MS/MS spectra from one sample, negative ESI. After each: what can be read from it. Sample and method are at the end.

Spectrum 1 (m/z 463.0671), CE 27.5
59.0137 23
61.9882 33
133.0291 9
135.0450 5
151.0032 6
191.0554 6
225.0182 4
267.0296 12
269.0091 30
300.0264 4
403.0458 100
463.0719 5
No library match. No confident formula. Losses from the precursor: C2H4O2 to 403.0458. Fragments with one fitting formula: 59.0137 C2H3O2-.

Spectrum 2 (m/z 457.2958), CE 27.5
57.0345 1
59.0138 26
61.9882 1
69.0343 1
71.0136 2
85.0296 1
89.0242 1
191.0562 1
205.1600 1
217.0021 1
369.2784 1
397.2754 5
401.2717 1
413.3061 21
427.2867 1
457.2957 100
Tentative composition C28H41O5-. Confidence 0.90.
Fragment ions: 457.2957 C28H41O5- (precursor) | 413.3061 C27H41O3- | 397.2754 C26H37O3- | 205.1600 C14H21O- | 89.0242 C3H5O3- | 71.0136 C3H3O2- | 69.0343 C4H5O- | 59.0138 C2H3O2- | 57.0345 C3H5O-

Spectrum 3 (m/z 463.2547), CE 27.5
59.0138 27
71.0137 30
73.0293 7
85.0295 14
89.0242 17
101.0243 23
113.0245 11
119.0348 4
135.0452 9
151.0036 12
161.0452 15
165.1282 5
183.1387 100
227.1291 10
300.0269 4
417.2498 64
Tentative composition C22H39O10-. Confidence 0.81.
Fragment ions: 417.2498 C21H37O8- | 227.1291 C12H19O4- | 183.1387 C11H19O2- | 165.1282 C11H17O- | 161.0452 C6H9O5- | 135.0452 C8H7O2- | 113.0245 C5H5O3- | 101.0243 C4H5O3- | 89.0242 C3H5O3- | 85.0295 C4H5O2- | 73.0293 C3H5O2- | 71.0137 C3H3O2- | 59.0138 C2H3O2-

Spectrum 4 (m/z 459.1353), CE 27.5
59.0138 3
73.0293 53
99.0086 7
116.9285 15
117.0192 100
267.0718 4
Tentative composition C16H27O15-. Confidence 0.76.
Fragment ions: 117.0192 C4H5O4- | 99.0086 C4H3O3- | 73.0293 C3H5O2-

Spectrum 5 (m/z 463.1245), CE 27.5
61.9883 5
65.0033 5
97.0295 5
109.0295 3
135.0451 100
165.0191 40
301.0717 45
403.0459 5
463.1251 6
Tentatively COc1cc(O)c2c(c1)OC(c1ccc(O)c(OC3OC(CO)C(O)C(O)C3O)c1)CC2=O or a related isomer (C22H24O11, [M-H]-). Confidence 0.52.
Fragment ions: 463.1251 C22H23O11- (precursor) | 301.0717 C16H13O6- | 165.0191 C8H5O4- | 135.0451 C8H7O2- | 97.0295 C5H5O2- | 65.0033 C4HO-

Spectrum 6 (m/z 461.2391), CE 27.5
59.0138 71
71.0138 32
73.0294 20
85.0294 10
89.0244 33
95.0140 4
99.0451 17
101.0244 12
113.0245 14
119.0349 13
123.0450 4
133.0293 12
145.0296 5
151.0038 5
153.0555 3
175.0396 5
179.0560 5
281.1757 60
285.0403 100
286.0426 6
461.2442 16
Likely formula C22H38O10 ([M-H]-, ion C22H37O10-). Confidence 0.92.
Fragment ions: 461.2442 C22H37O10- (precursor) | 281.1757 C16H25O4- | 179.0560 C6H11O6- | 175.0396 C10H7O3- | 145.0296 C9H5O2- | 133.0293 C8H5O2- | 123.0450 C7H7O2- | 119.0349 C4H7O4- | 113.0245 C5H5O3- | 101.0244 C4H5O3- | 99.0451 C5H7O2- | 89.0244 C3H5O3- | 85.0294 C4H5O2- | 73.0294 C3H5O2- | 71.0138 C3H3O2- | 59.0138 C2H3O2-

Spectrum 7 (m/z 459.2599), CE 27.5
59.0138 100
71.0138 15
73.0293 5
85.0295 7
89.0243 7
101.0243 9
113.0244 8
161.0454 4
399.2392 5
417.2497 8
Likely formula C23H40O9 ([M-H]-, ion C23H39O9-). Confidence 0.74.
Fragment ions: 417.2497 C21H37O8- | 399.2392 C21H35O7- | 161.0454 C6H9O5- | 113.0244 C5H5O3- | 101.0243 C4H5O3- | 89.0243 C3H5O3- | 85.0295 C4H5O2- | 73.0293 C3H5O2- | 71.0138 C3H3O2- | 59.0138 C2H3O2-

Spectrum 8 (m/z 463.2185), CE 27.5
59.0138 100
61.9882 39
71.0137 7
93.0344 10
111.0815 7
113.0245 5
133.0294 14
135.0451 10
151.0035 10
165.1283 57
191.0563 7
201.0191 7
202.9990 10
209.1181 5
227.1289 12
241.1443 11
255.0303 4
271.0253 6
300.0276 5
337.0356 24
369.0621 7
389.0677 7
Tentative composition C21H35O11-. Confidence 0.63.
Fragment ions: 241.1443 C13H21O4- | 227.1289 C12H19O4- | 209.1181 C12H17O3- | 191.0563 C7H11O6- | 165.1283 C11H17O- | 135.0451 C8H7O2- | 133.0294 C8H5O2- | 113.0245 C5H5O3- | 111.0815 C7H11O- | 93.0344 C6H5O- | 71.0137 C3H3O2- | 59.0138 C2H3O2-

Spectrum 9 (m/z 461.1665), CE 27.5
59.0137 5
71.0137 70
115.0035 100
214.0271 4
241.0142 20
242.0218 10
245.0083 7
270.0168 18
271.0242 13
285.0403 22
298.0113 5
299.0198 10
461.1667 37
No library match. No confident formula. Fragments with one fitting formula: 115.0035 C4H3O4-, 71.0137 C3H3O2-.

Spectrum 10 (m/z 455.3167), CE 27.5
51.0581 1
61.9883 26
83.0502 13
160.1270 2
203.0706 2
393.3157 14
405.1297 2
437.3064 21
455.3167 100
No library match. No confident formula. Losses from the precursor: H2O to 437.3064. Fragments with one fitting formula: 83.0502 C5H7O-.

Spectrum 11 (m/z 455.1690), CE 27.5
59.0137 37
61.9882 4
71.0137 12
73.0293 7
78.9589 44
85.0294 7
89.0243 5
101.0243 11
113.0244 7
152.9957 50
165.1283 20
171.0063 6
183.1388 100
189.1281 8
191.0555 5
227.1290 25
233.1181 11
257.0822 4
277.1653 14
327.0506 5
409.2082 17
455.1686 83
A weak lead: LPG 12:2;O2, C18H33O11P, [M-H]-. Confidence 0.65.
Fragment ions: 455.1686 C18H32O11P- (precursor) | 277.1653 C13H25O6- | 233.1181 C14H17O3- | 227.1290 C12H19O4- | 191.0555 C7H11O6- | 189.1281 C13H17O- | 183.1388 C11H19O2- | 171.0063 C3H8O6P- | 165.1283 C11H17O- | 152.9957 C3H6O5P- | 113.0244 C5H5O3- | 101.0243 C4H5O3- | 89.0243 C3H5O3- | 85.0294 C4H5O2- | 78.9589 O3P- | 73.0293 C3H5O2- | 71.0137 C3H3O2- | 59.0137 C2H3O2-

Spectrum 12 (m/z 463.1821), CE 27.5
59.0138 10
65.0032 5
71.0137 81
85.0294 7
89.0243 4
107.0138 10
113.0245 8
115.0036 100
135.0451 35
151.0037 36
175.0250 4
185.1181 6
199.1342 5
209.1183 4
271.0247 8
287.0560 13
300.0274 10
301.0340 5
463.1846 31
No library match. No confident formula. Fragments with one fitting formula: 115.0036 C4H3O4-, 113.0245 C5H5O3-, 85.0294 C4H5O2-, 71.0137 C3H3O2-, 59.0138 C2H3O2-.

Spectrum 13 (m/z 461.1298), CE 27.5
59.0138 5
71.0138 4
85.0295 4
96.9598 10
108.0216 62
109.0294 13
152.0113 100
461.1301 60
Tentatively CC1OC(OC2C(Oc3ccc(O)c(C(=O)O)c3)OC(CO)C(O)C2O)C(O)C(O)C1O or a related isomer (C19H26O13, [M-H]-). Confidence 0.52.
Fragment ions: 461.1301 C19H25O13- (precursor) | 152.0113 C7H4O4-• | 109.0294 C6H5O2- | 108.0216 C6H4O2-• | 71.0138 C3H3O2- | 59.0138 C2H3O2-

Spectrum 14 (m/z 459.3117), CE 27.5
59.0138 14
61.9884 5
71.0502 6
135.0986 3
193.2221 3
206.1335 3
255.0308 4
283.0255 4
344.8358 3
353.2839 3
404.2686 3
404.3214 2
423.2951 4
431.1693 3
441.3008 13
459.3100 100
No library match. Tentative formulas, best first: C28H43O5- 0.61. Assuming C28H43O5-: fragment formulas: 441.3008 C28H41O4-, 353.2839 C25H37O-, 71.0502 C4H7O-, 59.0138 C2H3O2-. Losses from the precursor: H2O to 441.3008.

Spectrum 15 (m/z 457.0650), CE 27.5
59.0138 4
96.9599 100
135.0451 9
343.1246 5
Likely formula C15H22O14S ([M-H]-, ion C15H21O14S-). Confidence 0.84.
Fragment ions: 135.0451 C8H7O2- | 96.9599 HO4S- | 59.0138 C2H3O2-

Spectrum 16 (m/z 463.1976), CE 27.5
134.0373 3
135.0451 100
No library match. Tentative formulas, best first: C24H31O9- 0.20.

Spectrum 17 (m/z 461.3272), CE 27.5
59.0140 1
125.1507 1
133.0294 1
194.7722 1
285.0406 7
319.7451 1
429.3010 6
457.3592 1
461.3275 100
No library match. No confident formula. Losses from the precursor: CH4O to 429.3010. Fragments with one fitting formula: 59.0140 C2H3O2-.

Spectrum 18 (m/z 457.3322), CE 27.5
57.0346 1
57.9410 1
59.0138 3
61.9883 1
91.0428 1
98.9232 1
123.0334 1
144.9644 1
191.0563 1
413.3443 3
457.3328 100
Tentative composition C29H45O4-.

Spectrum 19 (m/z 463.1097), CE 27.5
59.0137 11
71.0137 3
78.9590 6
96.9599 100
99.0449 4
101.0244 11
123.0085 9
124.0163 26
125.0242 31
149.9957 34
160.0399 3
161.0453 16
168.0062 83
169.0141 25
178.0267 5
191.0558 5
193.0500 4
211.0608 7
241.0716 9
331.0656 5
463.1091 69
Likely formula C18H24O14 ([M-H]-, ion C18H23O14-). Confidence 0.94.
Fragment ions: 463.1091 C18H23O14- (precursor) | 331.0656 C13H15O10- | 241.0716 C11H13O6- | 211.0608 C10H11O5- | 193.0500 C10H9O4- | 191.0558 C7H11O6- | 169.0141 C7H5O5- | 168.0062 C7H4O5-• | 161.0453 C6H9O5- | 125.0242 C6H5O3- | 124.0163 C6H4O3-• | 101.0244 C4H5O3- | 99.0449 C5H7O2- | 59.0137 C2H3O2-

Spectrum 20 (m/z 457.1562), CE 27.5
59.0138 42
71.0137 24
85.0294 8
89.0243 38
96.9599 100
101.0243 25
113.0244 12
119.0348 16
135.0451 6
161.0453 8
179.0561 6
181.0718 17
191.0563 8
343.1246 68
The ion is C17H29O14-. Confidence 0.93.
Fragment ions: 343.1246 C12H23O11- | 191.0563 C7H11O6- | 181.0718 C6H13O6- | 179.0561 C6H11O6- | 161.0453 C6H9O5- | 135.0451 C8H7O2- | 119.0348 C4H7O4- | 113.0244 C5H5O3- | 101.0243 C4H5O3- | 89.0243 C3H5O3- | 85.0294 C4H5O2- | 71.0137 C3H3O2- | 59.0138 C2H3O2-

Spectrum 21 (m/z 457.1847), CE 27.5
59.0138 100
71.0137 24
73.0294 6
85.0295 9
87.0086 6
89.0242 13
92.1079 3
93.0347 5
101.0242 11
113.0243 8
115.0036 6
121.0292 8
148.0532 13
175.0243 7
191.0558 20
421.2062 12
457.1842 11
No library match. Tentative formulas, best first: C25H29O8- 0.35. Fragments with one fitting formula: 115.0036 C4H3O4-, 113.0243 C5H5O3-, 101.0242 C4H5O3-, 93.0347 C6H5O-, 89.0242 C3H5O3-, 87.0086 C3H3O3-, 85.0295 C4H5O2-, 73.0294 C3H5O2-, 71.0137 C3H3O2-, 59.0138 C2H3O2-.

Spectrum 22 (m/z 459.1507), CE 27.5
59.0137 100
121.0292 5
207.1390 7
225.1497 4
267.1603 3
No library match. Tentative formulas, best first: C20H27O12- 0.78. Assuming C20H27O12-: peaks explained: 207.1390 C13H19O2-, 121.0292 C7H5O2-, 59.0137 C2H3O2-.

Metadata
Source given for the study: Nerium oleander
Mass spectrometer: Q Exactive
Dataset: Reference metabolome of Nerium oleander, several tissues, redundant spectra removed
